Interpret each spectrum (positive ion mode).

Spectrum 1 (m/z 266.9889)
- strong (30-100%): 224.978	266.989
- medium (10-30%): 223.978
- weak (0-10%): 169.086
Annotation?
Reads as inorganic or metal-containing ion. Estimated probability 0.80. It comes off at 5129 s.

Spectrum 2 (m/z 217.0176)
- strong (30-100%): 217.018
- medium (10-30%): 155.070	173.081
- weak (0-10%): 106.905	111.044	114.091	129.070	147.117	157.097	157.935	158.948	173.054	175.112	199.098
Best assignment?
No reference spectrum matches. No confident formula. Fragments with one fitting formula: 111.044 C6H7O2+. It comes off at 5130 s.

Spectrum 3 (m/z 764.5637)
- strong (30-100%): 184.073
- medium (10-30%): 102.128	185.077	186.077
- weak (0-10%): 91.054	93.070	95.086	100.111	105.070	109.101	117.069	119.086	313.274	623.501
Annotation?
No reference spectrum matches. No confident formula. Fragments with one fitting formula: 102.128 C6H16N+, 95.086 C7H11+, 93.070 C7H9+, 91.054 C7H7+. It comes off at 5147 s.

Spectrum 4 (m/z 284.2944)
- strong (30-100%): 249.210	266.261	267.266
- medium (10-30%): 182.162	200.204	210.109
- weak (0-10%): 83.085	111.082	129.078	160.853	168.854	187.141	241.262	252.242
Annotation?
Ion formula probably C18H38NO+. It comes off at 5178 s.

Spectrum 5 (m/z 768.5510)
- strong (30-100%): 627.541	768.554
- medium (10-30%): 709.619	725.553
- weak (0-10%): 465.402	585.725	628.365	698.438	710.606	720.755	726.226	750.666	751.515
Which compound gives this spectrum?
Ion formula probably C43H79NO8P+. It comes off at 5179 s.

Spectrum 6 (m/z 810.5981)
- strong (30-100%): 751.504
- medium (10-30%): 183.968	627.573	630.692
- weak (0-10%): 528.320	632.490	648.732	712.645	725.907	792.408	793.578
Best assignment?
Ion formula probably C46H85NO8P+. Much of the strong signal is not assigned to this ion. It comes off at 5183 s.

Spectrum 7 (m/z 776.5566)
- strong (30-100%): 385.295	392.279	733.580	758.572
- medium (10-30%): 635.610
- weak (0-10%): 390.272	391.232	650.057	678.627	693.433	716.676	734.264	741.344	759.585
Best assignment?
Ion formula probably C45H79NO7P+. It comes off at 5189 s.

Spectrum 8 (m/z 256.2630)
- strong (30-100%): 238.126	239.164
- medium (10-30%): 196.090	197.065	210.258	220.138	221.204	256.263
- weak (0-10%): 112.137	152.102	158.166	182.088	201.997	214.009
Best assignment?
Ion formula probably C16H34NO+. A better scan would help confirm this. Much of the strong signal is not assigned to this ion. It comes off at 5190 s.

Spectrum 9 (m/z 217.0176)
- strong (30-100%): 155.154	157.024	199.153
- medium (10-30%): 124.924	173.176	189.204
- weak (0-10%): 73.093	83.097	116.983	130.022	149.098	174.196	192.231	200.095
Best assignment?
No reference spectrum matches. No confident formula. It comes off at 5203 s.

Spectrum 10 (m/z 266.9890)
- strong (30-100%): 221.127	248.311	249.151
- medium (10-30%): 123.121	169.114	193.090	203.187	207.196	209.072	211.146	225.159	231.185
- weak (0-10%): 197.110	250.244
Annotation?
Reads as inorganic or metal-containing ion. A better scan would help confirm this. Estimated probability 0.78. It comes off at 5205 s.

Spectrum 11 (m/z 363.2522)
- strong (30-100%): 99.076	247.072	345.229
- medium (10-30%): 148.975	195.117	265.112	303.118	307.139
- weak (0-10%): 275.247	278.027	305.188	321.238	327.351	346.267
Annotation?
Composition C22H35O4+; not identified further. A better scan would help confirm this. Much of the strong signal is not assigned to this ion. It comes off at 5208 s.

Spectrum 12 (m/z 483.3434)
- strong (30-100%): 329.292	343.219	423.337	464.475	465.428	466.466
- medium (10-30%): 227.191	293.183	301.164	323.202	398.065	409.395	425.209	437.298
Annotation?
Ion formula probably C29H48NaO4+. Another ion of the same compound would help confirm this. It comes off at 5216 s.

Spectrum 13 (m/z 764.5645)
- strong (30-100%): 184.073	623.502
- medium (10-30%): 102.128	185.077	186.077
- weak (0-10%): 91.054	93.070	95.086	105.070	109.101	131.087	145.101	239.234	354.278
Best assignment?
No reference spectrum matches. No confident formula. Fragments with one fitting formula: 102.128 C6H16N+, 95.086 C7H11+. It comes off at 5224 s.

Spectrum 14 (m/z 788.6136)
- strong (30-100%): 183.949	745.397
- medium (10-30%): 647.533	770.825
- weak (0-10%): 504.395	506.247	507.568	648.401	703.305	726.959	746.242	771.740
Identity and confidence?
Ion formula probably C44H87NO8P+. It comes off at 5240 s.

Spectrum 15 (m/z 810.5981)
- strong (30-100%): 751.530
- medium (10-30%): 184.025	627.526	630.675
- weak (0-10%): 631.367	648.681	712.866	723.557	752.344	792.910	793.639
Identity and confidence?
Ion formula probably C46H85NO8P+. Likely class: Glycerophospholipids. Estimated probability 0.72. It comes off at 5250 s.
Peaks: 184.025: C7H6NO5+; 751.530: C43H76O8P+ loss of C3H9N

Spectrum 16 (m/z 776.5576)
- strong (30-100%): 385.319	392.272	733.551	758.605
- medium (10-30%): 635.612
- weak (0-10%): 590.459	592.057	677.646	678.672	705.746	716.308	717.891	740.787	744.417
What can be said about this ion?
Ion formula probably C45H79NO7P+. A better scan would help confirm this. Estimated probability 0.72. It comes off at 5259 s.
Peaks: 733.551: C44H78O6P+ loss of HNCO

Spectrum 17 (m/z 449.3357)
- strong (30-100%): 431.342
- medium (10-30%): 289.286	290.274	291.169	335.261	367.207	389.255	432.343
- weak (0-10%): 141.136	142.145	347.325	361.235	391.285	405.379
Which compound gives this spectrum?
Ion formula probably C26H45N2O4+. A better scan would help confirm this. It comes off at 5265 s.

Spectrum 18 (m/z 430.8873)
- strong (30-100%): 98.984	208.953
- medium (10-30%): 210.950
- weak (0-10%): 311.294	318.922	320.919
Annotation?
Reads as inorganic or metal-containing ion. Estimated probability 0.80. It comes off at 5265 s.

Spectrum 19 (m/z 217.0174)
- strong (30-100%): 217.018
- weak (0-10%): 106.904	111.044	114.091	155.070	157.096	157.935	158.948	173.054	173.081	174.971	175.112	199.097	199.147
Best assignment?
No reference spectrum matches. No confident formula. Neutral losses: C3H6 to 174.971. Fragments with one fitting formula: 111.044 C6H7O2+. It comes off at 5267 s.

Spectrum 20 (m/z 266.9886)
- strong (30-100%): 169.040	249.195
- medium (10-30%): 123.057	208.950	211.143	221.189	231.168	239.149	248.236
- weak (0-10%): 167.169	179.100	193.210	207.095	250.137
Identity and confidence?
Reads as inorganic or metal-containing ion. A better scan would help confirm this. Estimated probability 0.78. It comes off at 5271 s.

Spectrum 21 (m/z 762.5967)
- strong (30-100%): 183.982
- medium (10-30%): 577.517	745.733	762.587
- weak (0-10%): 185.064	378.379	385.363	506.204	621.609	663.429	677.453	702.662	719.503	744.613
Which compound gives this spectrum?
Ion formula probably C42H85NO8P+. Much of the strong signal is not assigned to this ion. It comes off at 5289 s.

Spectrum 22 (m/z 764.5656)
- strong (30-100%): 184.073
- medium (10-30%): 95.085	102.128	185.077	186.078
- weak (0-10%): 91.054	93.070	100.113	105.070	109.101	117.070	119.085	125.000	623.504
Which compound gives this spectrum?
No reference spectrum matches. No confident formula. Fragments with one fitting formula: 119.085 C9H11+, 117.070 C9H9+, 109.101 C8H13+, 105.070 C8H9+, 102.128 C6H16N+, 95.085 C7H11+, 93.070 C7H9+, 91.054 C7H7+. It comes off at 5290 s.

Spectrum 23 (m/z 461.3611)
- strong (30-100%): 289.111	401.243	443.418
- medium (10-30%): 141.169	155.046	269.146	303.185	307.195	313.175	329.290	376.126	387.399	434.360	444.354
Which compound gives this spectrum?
Ion formula probably C29H49O4+. A better scan would help confirm this. Much of the strong signal is not assigned to this ion. It comes off at 5297 s.

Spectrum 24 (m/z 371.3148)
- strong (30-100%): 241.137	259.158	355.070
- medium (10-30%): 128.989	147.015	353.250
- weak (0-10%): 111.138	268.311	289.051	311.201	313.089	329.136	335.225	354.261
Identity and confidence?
Composition C22H43O4+; not identified further. A better scan would help confirm this. Much of the strong signal is not assigned to this ion. It comes off at 5300 s.

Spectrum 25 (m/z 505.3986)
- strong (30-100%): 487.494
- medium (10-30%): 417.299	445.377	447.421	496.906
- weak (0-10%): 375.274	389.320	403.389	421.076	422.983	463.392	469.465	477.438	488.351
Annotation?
Ion formula probably C30H53N2O4+. A better scan would help confirm this. Much of the strong signal is not assigned to this ion. It comes off at 5304 s.

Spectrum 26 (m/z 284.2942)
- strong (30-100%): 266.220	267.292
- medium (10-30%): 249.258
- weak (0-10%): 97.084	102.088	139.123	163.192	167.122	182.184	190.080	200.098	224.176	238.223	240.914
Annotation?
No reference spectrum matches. No confident formula. Neutral losses: H2O + NH3 to 249.258. It comes off at 5312 s.

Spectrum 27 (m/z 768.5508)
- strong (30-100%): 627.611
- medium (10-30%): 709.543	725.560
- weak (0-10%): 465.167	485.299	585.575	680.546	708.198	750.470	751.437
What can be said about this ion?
Ion formula probably C43H79NO8P+. Much of the strong signal is not assigned to this ion. It comes off at 5313 s.

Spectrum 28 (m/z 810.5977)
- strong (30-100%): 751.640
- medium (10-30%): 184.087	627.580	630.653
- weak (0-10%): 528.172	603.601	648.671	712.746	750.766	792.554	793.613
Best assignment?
Ion formula probably C46H85NO8P+. Much of the strong signal is not assigned to this ion. It comes off at 5318 s.

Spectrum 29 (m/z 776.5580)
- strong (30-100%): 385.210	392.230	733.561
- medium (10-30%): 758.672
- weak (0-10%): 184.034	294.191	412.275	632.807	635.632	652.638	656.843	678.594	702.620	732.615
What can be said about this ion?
Ion formula probably C45H79NO7P+. A better scan would help confirm this. It comes off at 5327 s.

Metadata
Sample origin: Mus musculus
Instrument: LTQ Orbitrap Velos
Strain: C57BL/6J
Treatment: West Nile virus E218A mutant
Material: brain cortex
Method: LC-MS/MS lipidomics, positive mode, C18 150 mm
Time: 2 days
Extract: MPLEx chloroform/methanol, lipid phase
Data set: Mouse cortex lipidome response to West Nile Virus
Tags: omics, lipidomics, WNV
Repository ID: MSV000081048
